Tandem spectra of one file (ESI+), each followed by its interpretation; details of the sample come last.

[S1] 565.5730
s, over 30%: 282.282 [C18H36NO+], 299.314, 310.315 [C20H40NO+]
m, 5 to 30%: 281.297 [C18H37N2+], 283.287, 284.293, 300.311, 309.331, 311.320, 327.340 [C20H43N2O+], 328.344, 562.331, 565.572 [C36H73N2O2+ (precursor)]
Annotation?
[M+H]+ of C36H72N2O2; probably N-[2-(hexadecanoylamino)ethyl]octadecanamide, CCCCCCCCCCCCCCCCCC(=O)NCCNC(=O)CCCCCCCCCCCCCCC or a near isomer. Confidence 0.72. Elutes at 583 s.
Candidates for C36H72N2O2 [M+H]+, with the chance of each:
- N-[2-(hexadecanoylamino)ethyl]octadecanamide, CCCCCCCCCCCCCCCCCC(=O)NCCNC(=O)CCCCCCCCCCCCCCC, p=0.72
- none of these, p=0.28

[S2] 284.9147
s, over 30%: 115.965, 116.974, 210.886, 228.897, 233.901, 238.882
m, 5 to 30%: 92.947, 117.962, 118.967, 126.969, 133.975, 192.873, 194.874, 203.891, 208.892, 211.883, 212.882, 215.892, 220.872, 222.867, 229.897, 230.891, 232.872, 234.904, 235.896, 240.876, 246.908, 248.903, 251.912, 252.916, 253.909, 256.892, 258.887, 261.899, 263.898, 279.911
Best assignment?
Reads as inorganic or metal-containing ion. Confidence 0.80. Elutes at 600 s.

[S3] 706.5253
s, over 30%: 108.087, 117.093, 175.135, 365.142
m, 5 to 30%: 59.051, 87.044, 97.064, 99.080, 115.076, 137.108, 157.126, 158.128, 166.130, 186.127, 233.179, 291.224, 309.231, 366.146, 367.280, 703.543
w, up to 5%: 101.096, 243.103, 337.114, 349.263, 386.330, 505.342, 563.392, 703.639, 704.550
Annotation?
Tentative composition C41H73NO6P+. Another ion of the same compound would help confirm this. Elutes at 551 s.

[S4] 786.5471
s, over 30%: 786.547 [C44H78NNaO7P+ (precursor)]
w, up to 5%: 117.094, 157.109, 186.125 [C11H17NNa+], 215.158, 273.192, 331.216, 337.110, 365.142, 389.257, 447.300, 448.298, 505.343, 506.346, 563.390, 564.393, 621.423, 679.472, 737.504
What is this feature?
A weak lead: PC O-36:6, C44H78NO7P, [M+Na]+. Another ion of the same compound would help confirm this. Confidence 0.61. Elutes at 574 s.

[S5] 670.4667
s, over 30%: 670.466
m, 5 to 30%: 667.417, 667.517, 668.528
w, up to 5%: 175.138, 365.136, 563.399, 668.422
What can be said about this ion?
Tentative composition C38H65NNaO7+. Another ion of the same compound would help confirm this. Elutes at 524 s.

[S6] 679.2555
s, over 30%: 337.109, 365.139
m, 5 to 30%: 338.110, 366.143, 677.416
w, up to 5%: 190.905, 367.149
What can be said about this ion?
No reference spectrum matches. Ranked ion formulas (unconfirmed): C33H43O15+, score 0.14; C40H39O10+, score 0.08. Elutes at 614 s.

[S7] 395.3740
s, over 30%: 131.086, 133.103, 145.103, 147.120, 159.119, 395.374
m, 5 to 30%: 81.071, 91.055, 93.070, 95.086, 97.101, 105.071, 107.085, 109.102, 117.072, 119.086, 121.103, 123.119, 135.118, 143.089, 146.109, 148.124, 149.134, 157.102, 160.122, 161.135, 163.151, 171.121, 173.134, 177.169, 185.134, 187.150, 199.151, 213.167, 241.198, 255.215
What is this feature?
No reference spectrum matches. Formula: undetermined. Low-mass fragments fit 149.134 C11H17+, 135.118 C10H15+, 121.103 C9H13+, 109.102 C8H13+, 97.101 C7H13+, 81.071 C6H9+. Elutes at 553 s.

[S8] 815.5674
s, over 30%: 815.568
w, up to 5%: 117.090 [C6H13O2+], 186.127, 233.181, 337.100, 365.145, 389.254, 447.294, 448.311, 505.341, 563.382, 564.388, 621.421, 679.470, 737.506 [C40H75NaO8P+ loss of C6H6], 738.514, 795.568
Best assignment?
Tentative composition C46H81NaO8P+. Another ion of the same compound would help confirm this. Confidence 0.55. Elutes at 586 s.

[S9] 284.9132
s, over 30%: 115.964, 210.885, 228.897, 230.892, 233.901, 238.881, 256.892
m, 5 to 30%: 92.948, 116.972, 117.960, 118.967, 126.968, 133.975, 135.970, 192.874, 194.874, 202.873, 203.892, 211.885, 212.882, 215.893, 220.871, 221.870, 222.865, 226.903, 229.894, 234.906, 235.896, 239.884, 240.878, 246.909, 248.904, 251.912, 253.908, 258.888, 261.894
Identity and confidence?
Reads as inorganic or metal-containing ion. Confidence 0.80. Elutes at 628 s.

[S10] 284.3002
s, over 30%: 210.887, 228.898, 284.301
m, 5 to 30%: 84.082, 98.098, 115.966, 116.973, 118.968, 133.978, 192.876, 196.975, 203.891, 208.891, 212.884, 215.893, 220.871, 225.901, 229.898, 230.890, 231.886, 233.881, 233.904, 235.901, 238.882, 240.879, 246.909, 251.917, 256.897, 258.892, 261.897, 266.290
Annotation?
Reads as inorganic or metal-containing ion. Confidence 0.80. Elutes at 553 s.

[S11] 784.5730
s, over 30%: 117.091 [C6H13O2+], 175.138, 233.174, 244.171, 337.104, 389.258, 447.301, 505.343, 506.343, 563.382, 621.428, 679.465, 725.505, 725.838, 726.174, 737.504
m, 5 to 30%: 186.128 [C13H16N+]
Annotation?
Tentative composition C44H83NO6PS+. A better scan would help confirm this. Confidence 0.57. Elutes at 575 s.

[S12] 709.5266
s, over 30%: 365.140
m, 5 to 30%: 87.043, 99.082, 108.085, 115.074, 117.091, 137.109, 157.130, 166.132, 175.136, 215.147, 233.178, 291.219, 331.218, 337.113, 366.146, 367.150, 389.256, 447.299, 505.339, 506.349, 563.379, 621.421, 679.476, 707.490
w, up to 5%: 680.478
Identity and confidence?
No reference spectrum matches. Formula: undetermined. Low-mass fragments fit 137.109 C8H13N2+, 87.043 C4H7O2+. Elutes at 566 s.

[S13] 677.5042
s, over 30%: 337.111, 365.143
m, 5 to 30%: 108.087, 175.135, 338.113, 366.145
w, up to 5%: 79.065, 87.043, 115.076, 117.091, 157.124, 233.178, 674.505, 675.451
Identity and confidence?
Tentative composition C37H70N2NaO7+. A better scan would help confirm this. Elutes at 540 s.

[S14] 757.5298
s, over 30%: 757.529 [C42H75N2NaO6P+ (precursor)]
w, up to 5%: 117.092 [C6H13O2+], 157.099, 175.135, 215.150, 331.215, 337.113, 389.257, 447.300, 448.304, 505.354, 506.342, 563.388, 564.391, 619.416, 621.431, 622.421, 679.466, 755.462, 755.556
Which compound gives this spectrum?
Tentative composition C42H75N2NaO6P+. Another ion of the same compound would help confirm this. Confidence 0.85. Elutes at 563 s.

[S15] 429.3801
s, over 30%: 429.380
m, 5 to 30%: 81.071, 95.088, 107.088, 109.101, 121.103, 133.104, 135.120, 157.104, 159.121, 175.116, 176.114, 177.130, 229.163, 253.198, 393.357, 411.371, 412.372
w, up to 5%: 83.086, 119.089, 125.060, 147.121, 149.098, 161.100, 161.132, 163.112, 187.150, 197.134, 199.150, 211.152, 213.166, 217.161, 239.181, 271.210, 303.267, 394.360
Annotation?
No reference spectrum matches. Formula: undetermined. Mass differences fit H2O to 411.371, 2 H2O to 393.357. Low-mass fragments fit 121.103 C9H13+, 107.088 C8H11+, 83.086 C6H11+, 81.071 C6H9+. Elutes at 562 s.

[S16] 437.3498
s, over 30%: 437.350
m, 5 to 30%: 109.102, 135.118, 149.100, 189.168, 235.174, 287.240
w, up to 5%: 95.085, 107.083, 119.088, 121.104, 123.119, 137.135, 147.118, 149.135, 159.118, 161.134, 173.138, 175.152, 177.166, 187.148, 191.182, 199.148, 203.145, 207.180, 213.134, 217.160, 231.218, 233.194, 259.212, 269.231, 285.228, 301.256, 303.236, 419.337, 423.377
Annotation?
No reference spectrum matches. Formula: undetermined. Mass differences fit H2O to 419.337. Low-mass fragments fit 135.118 C10H15+, 123.119 C9H15+, 109.102 C8H13+. Elutes at 533 s.

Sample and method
Organism or sample type: Homo sapiens
Acquired on: maXis
Preparation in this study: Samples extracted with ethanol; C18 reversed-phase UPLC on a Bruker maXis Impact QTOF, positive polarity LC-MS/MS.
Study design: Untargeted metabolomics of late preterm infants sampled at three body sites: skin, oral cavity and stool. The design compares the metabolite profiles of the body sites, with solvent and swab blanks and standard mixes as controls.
Clinical group: healthy late preterm infant
Material: skin swab
Method: C18 RP-UPLC maXis Impact positive mode
Keywords: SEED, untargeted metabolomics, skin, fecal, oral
